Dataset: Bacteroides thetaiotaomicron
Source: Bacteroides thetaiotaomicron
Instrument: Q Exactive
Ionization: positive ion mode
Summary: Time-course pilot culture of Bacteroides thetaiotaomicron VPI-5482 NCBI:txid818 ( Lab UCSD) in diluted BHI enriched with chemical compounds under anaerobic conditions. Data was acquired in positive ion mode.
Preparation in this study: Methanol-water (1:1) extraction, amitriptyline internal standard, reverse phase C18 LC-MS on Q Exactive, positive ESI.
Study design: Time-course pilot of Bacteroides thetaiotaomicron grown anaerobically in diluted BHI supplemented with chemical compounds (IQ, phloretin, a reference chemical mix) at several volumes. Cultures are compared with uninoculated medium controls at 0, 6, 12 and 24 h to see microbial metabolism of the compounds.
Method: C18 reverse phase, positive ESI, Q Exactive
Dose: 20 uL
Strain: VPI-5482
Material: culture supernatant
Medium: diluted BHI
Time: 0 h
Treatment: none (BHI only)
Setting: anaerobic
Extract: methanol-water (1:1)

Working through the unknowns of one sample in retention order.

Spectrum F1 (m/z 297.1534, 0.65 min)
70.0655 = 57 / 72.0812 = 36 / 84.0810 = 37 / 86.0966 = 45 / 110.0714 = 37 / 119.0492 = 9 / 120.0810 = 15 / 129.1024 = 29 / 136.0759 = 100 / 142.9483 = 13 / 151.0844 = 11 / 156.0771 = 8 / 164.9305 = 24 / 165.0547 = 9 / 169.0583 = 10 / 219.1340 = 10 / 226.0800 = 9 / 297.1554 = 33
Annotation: Fragments with one fitting formula: 156.0771 C6H10N3O2+, 129.1024 C6H13N2O+, 110.0714 C5H8N3+, 86.0966 C5H12N+, 84.0810 C5H10N+, 72.0812 C4H10N+, 70.0655 C4H8N+. Commonly read as 110.0714 (histidine immonium), 86.0966 (leucine or isoleucine immonium), 84.0810 (lysine or pipecolate immonium), though other structures fit. No formula scored well. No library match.

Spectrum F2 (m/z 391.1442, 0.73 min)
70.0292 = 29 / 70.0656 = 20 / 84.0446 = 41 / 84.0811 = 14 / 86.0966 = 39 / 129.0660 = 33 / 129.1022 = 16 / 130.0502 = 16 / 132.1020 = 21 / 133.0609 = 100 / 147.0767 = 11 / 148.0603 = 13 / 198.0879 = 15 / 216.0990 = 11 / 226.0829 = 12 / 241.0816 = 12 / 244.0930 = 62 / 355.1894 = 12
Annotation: Fragments with one fitting formula: 148.0603 C5H10NO4+, 147.0767 C5H11N2O3+, 132.1020 C6H14NO2+, 130.0502 C5H8NO3+, 129.1022 C6H13N2O+, 129.0660 C5H9N2O2+, 86.0966 C5H12N+, 84.0811 C5H10N+, 84.0446 C4H6NO+, 70.0656 C4H8N+, 70.0292 C3H4NO+. Commonly read as 86.0966 (leucine or isoleucine immonium), 84.0446 (glutamate or glutamine fragment), 70.0656 (proline immonium), though other structures fit. No formula scored well. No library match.

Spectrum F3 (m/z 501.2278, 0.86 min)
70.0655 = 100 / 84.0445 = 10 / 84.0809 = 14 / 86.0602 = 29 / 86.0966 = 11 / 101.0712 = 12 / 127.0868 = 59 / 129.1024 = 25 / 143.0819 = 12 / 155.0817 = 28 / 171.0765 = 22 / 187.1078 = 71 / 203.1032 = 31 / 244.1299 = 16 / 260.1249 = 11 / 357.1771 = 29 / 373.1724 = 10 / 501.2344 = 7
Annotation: Fragments with one fitting formula: 171.0765 C7H11N2O3+, 155.0817 C7H11N2O2+, 143.0819 C6H11N2O2+, 129.1024 C6H13N2O+, 127.0868 C6H11N2O+, 101.0712 C4H9N2O+, 86.0966 C5H12N+, 86.0602 C4H8NO+, 84.0809 C5H10N+, 84.0445 C4H6NO+, 70.0655 C4H8N+. Commonly read as 70.0655 (proline immonium), though other structures fit. No formula scored well. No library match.

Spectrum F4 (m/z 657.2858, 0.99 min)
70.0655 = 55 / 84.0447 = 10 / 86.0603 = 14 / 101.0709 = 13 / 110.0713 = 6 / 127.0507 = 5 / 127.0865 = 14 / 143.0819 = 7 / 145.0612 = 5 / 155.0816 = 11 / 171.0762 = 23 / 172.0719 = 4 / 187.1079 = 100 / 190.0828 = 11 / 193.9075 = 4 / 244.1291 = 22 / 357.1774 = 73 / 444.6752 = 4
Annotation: Fragments with one fitting formula: 171.0762 C7H11N2O3+, 155.0816 C7H11N2O2+, 145.0612 C5H9N2O3+, 143.0819 C6H11N2O2+, 127.0865 C6H11N2O+, 127.0507 C5H7N2O2+, 110.0713 C5H8N3+, 101.0709 C4H9N2O+, 86.0603 C4H8NO+, 84.0447 C4H6NO+, 70.0655 C4H8N+. Commonly read as 70.0655 (proline immonium), though other structures fit. No formula scored well. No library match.

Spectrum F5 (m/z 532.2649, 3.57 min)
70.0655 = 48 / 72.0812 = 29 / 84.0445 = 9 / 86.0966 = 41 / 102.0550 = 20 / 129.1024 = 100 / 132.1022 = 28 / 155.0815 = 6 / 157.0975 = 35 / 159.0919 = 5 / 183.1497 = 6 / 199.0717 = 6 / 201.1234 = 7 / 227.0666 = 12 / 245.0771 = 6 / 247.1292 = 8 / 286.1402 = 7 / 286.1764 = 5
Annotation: Fragments with one fitting formula: 159.0919 C10H11N2+, 157.0975 C7H13N2O2+, 155.0815 C7H11N2O2+, 132.1022 C6H14NO2+, 129.1024 C6H13N2O+, 102.0550 C4H8NO2+, 86.0966 C5H12N+, 84.0445 C4H6NO+, 72.0812 C4H10N+, 70.0655 C4H8N+. Commonly read as 86.0966 (leucine or isoleucine immonium), 70.0655 (proline immonium), though other structures fit. No formula scored well. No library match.

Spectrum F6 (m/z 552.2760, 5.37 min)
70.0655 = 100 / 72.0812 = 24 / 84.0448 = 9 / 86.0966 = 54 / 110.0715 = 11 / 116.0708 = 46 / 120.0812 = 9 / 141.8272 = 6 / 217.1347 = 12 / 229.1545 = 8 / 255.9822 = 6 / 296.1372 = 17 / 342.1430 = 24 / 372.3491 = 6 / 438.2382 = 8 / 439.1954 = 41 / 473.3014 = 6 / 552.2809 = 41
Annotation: Fragments with one fitting formula: 120.0812 C8H10N+, 116.0708 C5H10NO2+, 110.0715 C5H8N3+, 86.0966 C5H12N+, 84.0448 C4H6NO+, 72.0812 C4H10N+, 70.0655 C4H8N+. Commonly read as 86.0966 (leucine or isoleucine immonium), 70.0655 (proline immonium), though other structures fit. No formula scored well. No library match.

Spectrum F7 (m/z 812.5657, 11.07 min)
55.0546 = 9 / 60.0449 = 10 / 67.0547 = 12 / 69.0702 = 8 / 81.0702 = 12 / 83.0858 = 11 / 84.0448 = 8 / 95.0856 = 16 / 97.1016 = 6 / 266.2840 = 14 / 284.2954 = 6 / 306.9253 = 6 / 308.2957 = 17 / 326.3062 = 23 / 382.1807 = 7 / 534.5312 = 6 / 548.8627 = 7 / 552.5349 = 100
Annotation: Tentatively the lipid PI-Cer 35:0;O3 (C41H82NO12P, [M+H]+).
Assigned peaks: 552.5349 C35H70NO3+ | 326.3062 C20H40NO2+ | 308.2957 C20H38NO+ | 284.2954 C18H38NO+ | 266.2840 C18H36N+ | 97.1016 C7H13+ | 95.0856 C7H11+ | 84.0448 C4H6NO+ | 83.0858 C6H11+ | 81.0702 C6H9+ | 69.0702 C5H9+ | 67.0547 C5H7+ | 60.0449 C2H6NO+ | 55.0546 C4H7+

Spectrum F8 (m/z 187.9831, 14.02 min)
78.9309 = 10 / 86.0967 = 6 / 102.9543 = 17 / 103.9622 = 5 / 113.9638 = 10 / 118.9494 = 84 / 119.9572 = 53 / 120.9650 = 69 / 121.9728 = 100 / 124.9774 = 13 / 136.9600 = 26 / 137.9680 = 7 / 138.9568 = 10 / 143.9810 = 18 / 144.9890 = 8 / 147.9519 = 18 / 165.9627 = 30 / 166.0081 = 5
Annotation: Likely inorganic or metal-containing ion.

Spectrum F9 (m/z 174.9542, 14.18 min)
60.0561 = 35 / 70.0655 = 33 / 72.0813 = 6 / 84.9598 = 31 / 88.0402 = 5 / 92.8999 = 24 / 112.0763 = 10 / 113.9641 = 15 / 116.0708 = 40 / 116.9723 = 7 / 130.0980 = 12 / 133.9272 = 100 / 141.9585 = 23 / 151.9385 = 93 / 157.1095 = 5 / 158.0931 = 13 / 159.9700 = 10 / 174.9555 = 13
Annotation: Likely inorganic or metal-containing ion. A better scan would help confirm this.
